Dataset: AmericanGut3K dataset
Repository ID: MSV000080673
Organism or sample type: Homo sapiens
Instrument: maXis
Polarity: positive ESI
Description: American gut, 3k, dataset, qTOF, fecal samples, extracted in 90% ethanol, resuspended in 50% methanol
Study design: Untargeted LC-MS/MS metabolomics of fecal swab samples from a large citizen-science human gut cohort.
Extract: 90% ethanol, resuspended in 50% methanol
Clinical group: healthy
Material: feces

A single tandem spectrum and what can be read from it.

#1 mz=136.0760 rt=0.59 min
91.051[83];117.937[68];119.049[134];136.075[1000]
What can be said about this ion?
Ion formula C8H10NO+; adduct and structure open. Possibly formed in the source.
